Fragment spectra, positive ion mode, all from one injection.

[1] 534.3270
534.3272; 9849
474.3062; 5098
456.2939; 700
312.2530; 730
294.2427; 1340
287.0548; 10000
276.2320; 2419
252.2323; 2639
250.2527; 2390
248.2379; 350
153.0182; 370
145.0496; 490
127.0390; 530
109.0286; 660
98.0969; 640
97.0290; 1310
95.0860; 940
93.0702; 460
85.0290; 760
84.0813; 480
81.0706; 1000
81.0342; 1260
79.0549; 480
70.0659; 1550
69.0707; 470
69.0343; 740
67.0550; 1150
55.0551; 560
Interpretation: C26H48NO10+; most likely C26H47NO10 as [M+H]+. No structure assigned. Energy setting: 27.5.
Peaks: 55.0551 = C4H7+; 67.0550 = C5H7+; 69.0343 = C4H5O+; 69.0707 = C5H9+; 70.0659 = C4H8N+; 79.0549 = C6H7+; 81.0342 = C5H5O+; 81.0706 = C6H9+; 84.0813 = C5H10N+; 85.0290 = C4H5O2+; 93.0702 = C7H9+; 95.0860 = C7H11+; 97.0290 = C5H5O2+; 98.0969 = C6H12N+; 109.0286 = C6H5O2+; 127.0390 = C6H7O3+; 145.0496 = C6H9O4+; 250.2527 = C17H32N+; 252.2323 = C16H30NO+; 276.2320 = C18H30NO+; 294.2427 = C18H32NO2+; 312.2530 = C18H34NO3+; 474.3062 = C24H44NO8+ (C2H4O2 lost); 534.3272 = C26H48NO10+ precursor

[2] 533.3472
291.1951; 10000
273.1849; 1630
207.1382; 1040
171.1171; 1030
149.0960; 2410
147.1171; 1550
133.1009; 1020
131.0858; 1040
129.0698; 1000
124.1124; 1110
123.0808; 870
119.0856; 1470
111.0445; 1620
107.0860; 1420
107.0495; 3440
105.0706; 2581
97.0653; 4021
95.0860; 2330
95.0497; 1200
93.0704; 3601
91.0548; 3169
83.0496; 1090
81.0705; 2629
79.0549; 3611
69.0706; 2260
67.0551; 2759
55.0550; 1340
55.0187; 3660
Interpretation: Best ion formula, uncertain: C31H49O7+. Energy setting: 27.5.
Peaks: 55.0187 = C3H3O+; 55.0550 = C4H7+; 67.0551 = C5H7+; 69.0706 = C5H9+; 79.0549 = C6H7+; 81.0705 = C6H9+; 83.0496 = C5H7O+; 91.0548 = C7H7+; 93.0704 = C7H9+; 95.0497 = C6H7O+; 95.0860 = C7H11+; 97.0653 = C6H9O+; 105.0706 = C8H9+; 107.0495 = C7H7O+; 107.0860 = C8H11+; 111.0445 = C6H7O2+; 119.0856 = C9H11+; 123.0808 = C8H11O+; 129.0698 = C10H9+; 131.0858 = C10H11+; 133.1009 = C10H13+; 147.1171 = C11H15+; 149.0960 = C10H13O+; 171.1171 = C13H15+; 207.1382 = C13H19O2+; 273.1849 = C18H25O2+; 291.1951 = C18H27O3+

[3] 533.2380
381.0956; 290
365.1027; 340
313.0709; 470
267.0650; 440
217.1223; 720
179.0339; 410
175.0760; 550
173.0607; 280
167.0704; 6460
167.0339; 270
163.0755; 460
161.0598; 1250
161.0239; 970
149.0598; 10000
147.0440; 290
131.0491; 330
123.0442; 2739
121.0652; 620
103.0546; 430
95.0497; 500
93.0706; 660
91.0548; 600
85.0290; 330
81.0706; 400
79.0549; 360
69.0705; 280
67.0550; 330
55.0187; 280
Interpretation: Best ion formula, uncertain: C28H37O10+. Energy setting: 27.5.
Peaks: 81.0706 = C6H9+; 91.0548 = C7H7+; 93.0706 = C7H9+; 95.0497 = C6H7O+; 103.0546 = C8H7+; 121.0652 = C8H9O+; 123.0442 = C7H7O2+; 149.0598 = C9H9O2+; 161.0239 = C9H5O3+; 161.0598 = C10H9O2+; 163.0755 = C10H11O2+; 167.0704 = C9H11O3+; 175.0760 = C11H11O2+; 179.0339 = C9H7O4+; 217.1223 = C14H17O2+; 267.0650 = C16H11O4+; 313.0709 = C17H13O6+

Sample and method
Organism listed for the study: Morus alba
Acquired on: Q Exactive
Data set: Reference metabolome of Morus alba, several tissues, redundant spectra removed
